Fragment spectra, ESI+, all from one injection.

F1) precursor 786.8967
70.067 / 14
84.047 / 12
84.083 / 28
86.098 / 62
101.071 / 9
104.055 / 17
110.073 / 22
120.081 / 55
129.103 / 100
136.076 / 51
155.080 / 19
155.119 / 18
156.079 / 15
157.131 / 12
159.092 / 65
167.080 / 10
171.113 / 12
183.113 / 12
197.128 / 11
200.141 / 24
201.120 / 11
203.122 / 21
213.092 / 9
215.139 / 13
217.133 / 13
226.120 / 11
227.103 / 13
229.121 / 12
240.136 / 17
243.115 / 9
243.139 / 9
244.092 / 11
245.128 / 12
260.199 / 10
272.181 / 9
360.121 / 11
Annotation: Small ions: 159.092 C10H11N2+, 155.119 C8H15N2O+, 120.081 C8H10N+, 101.071 C4H9N2O+. Possible markers: 159.092 (tryptophan immonium), 120.081 (phenylalanine immonium). RT 4.3 min.

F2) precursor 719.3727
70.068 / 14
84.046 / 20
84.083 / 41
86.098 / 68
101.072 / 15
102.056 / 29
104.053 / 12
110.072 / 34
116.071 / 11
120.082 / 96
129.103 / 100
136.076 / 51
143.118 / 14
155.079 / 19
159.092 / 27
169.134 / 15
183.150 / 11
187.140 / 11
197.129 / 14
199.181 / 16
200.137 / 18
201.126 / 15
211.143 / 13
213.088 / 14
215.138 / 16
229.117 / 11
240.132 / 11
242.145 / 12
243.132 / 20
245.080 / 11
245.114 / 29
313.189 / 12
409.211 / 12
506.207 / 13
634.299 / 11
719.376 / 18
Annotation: Small ions: 159.092 C10H11N2+, 136.076 C8H10NO+, 129.103 C6H13N2O+, 120.082 C8H10N+, 116.071 C5H10NO2+, 102.056 C4H8NO2+. Possible markers: 159.092 (tryptophan immonium), 136.076 (tyrosine immonium), 120.082 (phenylalanine immonium). RT 4.3 min.

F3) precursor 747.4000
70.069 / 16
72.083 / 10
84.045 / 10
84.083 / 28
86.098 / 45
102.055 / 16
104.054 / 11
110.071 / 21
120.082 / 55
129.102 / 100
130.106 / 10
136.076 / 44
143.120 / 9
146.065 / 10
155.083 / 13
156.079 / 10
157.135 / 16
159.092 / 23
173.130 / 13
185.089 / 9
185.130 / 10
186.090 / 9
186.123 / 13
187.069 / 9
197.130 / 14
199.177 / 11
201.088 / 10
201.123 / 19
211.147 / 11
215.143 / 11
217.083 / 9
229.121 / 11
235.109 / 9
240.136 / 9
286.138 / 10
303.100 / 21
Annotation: Small ions: 159.092 C10H11N2+, 157.135 C8H17N2O+, 136.076 C8H10NO+, 120.082 C8H10N+, 110.071 C5H8N3+, 102.055 C4H8NO2+, 84.045 C4H6NO+. Possible markers: 159.092 (tryptophan immonium), 136.076 (tyrosine immonium), 120.082 (phenylalanine immonium). RT 4.3 min.

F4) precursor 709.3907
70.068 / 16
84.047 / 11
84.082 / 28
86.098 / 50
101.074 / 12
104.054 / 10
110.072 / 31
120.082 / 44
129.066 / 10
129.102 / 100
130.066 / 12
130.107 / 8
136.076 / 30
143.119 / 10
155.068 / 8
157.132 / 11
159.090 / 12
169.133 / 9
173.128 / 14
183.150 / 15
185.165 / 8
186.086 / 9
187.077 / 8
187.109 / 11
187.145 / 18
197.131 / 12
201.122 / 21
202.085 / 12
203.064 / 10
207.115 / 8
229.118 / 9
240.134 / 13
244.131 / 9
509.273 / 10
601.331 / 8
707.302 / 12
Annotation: Small ions: 143.119 C7H15N2O+, 130.066 C9H8N+, 120.082 C8H10N+, 110.072 C5H8N3+, 84.082 C5H10N+. Possible markers: 120.082 (phenylalanine immonium), 110.072 (histidine immonium), 84.082 (lysine or pipecolate immonium). RT 4.3 min.

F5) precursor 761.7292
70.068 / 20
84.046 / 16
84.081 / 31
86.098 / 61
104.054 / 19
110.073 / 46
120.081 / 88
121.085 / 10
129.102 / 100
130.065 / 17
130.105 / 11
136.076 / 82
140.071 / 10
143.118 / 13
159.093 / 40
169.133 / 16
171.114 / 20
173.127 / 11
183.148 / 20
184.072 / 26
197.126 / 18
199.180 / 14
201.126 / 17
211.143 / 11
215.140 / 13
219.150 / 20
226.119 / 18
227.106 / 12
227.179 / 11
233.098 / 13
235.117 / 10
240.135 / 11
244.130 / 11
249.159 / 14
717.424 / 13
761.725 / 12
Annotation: Small ions: 159.093 C10H11N2+, 136.076 C8H10NO+, 130.065 C9H8N+, 120.081 C8H10N+, 84.081 C5H10N+. Possible markers: 159.093 (tryptophan immonium), 136.076 (tyrosine immonium), 130.065 (indole methylene). RT 4.3 min.

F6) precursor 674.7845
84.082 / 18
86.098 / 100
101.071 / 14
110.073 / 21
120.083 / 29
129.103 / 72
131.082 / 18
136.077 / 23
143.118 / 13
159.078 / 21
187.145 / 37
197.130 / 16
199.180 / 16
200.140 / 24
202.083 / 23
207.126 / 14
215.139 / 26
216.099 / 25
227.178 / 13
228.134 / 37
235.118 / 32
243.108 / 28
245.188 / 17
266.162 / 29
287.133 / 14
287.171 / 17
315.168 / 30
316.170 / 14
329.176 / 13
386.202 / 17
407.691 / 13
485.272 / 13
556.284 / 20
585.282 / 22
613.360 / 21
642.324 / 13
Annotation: Small ions: 129.103 C6H13N2O+, 101.071 C4H9N2O+, 84.082 C5H10N+. Possible markers: 84.082 (lysine or pipecolate immonium). RT 4.4 min.

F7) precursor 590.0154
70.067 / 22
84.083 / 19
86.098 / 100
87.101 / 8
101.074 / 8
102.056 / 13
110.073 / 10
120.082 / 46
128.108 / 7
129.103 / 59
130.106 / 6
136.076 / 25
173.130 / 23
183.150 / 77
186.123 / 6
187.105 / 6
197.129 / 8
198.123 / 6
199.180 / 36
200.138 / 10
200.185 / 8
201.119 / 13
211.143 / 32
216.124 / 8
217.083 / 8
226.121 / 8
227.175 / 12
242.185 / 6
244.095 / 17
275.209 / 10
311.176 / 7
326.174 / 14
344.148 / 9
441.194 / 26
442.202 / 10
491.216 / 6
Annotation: Small ions: 129.103 C6H13N2O+, 128.108 C7H14NO+, 120.082 C8H10N+, 102.056 C4H8NO2+. Possible markers: 120.082 (phenylalanine immonium). RT 4.4 min.

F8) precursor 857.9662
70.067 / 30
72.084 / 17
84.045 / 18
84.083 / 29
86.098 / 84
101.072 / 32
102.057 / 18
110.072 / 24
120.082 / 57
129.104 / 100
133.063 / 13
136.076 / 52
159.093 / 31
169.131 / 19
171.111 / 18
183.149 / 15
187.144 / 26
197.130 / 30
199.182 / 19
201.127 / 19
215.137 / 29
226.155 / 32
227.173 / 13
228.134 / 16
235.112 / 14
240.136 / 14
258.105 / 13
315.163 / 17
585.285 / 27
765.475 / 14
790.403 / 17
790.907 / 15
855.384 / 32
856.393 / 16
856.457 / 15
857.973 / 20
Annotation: Small ions: 136.076 C8H10NO+, 120.082 C8H10N+, 84.045 C4H6NO+. Possible markers: 136.076 (tyrosine immonium), 120.082 (phenylalanine immonium), 84.045 (glutamate or glutamine fragment). RT 4.4 min.

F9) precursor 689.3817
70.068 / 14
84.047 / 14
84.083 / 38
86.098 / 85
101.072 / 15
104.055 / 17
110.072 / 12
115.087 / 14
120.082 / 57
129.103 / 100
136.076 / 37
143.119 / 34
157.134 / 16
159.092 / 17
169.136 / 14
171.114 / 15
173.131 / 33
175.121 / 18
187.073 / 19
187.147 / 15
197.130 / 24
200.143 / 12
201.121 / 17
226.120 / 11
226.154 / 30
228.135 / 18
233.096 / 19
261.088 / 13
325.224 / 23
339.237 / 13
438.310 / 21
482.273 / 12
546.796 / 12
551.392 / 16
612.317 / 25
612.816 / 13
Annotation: Small ions: 159.092 C10H11N2+, 143.119 C7H15N2O+, 129.103 C6H13N2O+, 120.082 C8H10N+, 115.087 C5H11N2O+, 101.072 C4H9N2O+. Possible markers: 159.092 (tryptophan immonium), 120.082 (phenylalanine immonium). RT 4.4 min.

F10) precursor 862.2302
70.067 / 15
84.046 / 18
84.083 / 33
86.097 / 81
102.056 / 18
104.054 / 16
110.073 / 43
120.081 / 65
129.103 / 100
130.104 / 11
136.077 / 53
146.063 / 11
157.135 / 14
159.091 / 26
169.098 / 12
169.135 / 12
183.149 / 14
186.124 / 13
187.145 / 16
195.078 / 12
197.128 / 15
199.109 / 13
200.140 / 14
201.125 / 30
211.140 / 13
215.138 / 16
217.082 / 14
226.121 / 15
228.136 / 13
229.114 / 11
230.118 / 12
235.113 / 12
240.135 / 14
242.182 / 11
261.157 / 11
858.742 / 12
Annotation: Small ions: 169.135 C9H17N2O+, 169.098 C8H13N2O2+, 159.091 C10H11N2+, 129.103 C6H13N2O+, 120.081 C8H10N+, 86.097 C5H12N+. Possible markers: 159.091 (tryptophan immonium), 120.081 (phenylalanine immonium). RT 4.4 min.

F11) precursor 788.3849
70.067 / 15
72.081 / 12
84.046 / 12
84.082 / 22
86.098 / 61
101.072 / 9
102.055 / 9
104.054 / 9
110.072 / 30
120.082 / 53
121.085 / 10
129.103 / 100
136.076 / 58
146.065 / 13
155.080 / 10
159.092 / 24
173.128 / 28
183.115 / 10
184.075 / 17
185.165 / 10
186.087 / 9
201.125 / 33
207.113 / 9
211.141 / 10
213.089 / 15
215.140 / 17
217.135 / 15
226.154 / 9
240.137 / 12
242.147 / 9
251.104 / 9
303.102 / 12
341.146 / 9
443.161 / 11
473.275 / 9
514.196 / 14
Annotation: Small ions: 159.092 C10H11N2+, 136.076 C8H10NO+, 129.103 C6H13N2O+, 110.072 C5H8N3+, 102.055 C4H8NO2+, 101.072 C4H9N2O+, 72.081 C4H10N+. Possible markers: 159.092 (tryptophan immonium), 136.076 (tyrosine immonium), 110.072 (histidine immonium). RT 4.4 min.

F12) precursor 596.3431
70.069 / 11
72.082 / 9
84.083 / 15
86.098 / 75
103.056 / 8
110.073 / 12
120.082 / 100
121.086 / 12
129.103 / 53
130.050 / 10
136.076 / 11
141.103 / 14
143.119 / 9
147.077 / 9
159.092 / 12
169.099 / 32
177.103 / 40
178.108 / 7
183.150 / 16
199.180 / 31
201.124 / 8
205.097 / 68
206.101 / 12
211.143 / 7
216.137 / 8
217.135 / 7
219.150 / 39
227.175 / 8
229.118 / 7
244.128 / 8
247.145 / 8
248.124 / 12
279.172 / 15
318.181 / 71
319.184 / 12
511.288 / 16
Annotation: Small ions: 159.092 C10H11N2+, 147.077 C5H11N2O3+, 141.103 C7H13N2O+, 130.050 C5H8NO3+, 129.103 C6H13N2O+, 120.082 C8H10N+. Possible markers: 120.082 (phenylalanine immonium). RT 4.4 min.

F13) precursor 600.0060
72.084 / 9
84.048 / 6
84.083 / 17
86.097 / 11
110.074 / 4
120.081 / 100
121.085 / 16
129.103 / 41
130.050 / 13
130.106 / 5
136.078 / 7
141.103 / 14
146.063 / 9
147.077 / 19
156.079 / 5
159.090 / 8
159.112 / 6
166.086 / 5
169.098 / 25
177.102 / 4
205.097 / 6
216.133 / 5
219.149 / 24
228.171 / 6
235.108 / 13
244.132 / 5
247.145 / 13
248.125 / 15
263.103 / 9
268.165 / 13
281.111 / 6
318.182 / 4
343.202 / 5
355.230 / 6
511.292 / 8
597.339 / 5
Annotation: Small ions: 169.098 C8H13N2O2+, 147.077 C5H11N2O3+, 141.103 C7H13N2O+, 130.050 C5H8NO3+, 129.103 C6H13N2O+, 120.081 C8H10N+, 86.097 C5H12N+. Possible markers: 120.081 (phenylalanine immonium). RT 4.4 min.

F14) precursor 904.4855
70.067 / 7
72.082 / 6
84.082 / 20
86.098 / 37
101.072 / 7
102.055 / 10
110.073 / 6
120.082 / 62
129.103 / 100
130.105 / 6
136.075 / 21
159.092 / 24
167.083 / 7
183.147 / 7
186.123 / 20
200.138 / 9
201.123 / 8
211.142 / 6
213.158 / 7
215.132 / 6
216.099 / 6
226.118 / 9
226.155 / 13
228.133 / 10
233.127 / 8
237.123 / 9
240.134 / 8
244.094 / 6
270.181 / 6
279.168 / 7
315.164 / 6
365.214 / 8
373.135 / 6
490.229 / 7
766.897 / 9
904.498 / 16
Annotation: Small ions: 159.092 C10H11N2+, 129.103 C6H13N2O+, 120.082 C8H10N+, 102.055 C4H8NO2+, 72.082 C4H10N+. Possible markers: 159.092 (tryptophan immonium), 120.082 (phenylalanine immonium). RT 4.4 min.

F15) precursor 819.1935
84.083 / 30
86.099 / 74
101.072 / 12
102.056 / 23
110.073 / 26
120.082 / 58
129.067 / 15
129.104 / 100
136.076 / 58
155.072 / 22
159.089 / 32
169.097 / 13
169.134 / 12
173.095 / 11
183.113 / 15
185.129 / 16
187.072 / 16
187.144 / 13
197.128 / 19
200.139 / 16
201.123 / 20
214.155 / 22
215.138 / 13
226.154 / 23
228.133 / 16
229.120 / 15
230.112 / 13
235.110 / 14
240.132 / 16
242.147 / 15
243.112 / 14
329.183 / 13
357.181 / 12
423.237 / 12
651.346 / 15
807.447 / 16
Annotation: Small ions: 169.134 C9H17N2O+, 120.082 C8H10N+, 102.056 C4H8NO2+. Possible markers: 120.082 (phenylalanine immonium). RT 4.4 min.

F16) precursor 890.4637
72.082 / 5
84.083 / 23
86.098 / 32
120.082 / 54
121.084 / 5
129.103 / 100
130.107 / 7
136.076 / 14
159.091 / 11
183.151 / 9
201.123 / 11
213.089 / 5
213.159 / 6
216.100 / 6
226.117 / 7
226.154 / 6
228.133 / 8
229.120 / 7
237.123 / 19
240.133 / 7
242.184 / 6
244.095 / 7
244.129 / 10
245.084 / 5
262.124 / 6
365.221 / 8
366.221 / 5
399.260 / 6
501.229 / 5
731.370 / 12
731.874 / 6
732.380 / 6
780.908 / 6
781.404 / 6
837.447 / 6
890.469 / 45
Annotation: Small ions: 129.103 C6H13N2O+, 120.082 C8H10N+, 72.082 C4H10N+. Possible markers: 120.082 (phenylalanine immonium). RT 4.4 min.

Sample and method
Study organism: Mus musculus
Mass spectrometer: impact
Study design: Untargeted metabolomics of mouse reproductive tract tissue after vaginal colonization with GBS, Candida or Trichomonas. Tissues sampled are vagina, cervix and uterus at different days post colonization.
Preparation in this study: Tissue extracts analysed by C18 reversed-phase UHPLC on a Bruker maXis Impact, positive polarity LC-MS/MS.
This injection: method: C18 RP-UHPLC positive maXis Impact
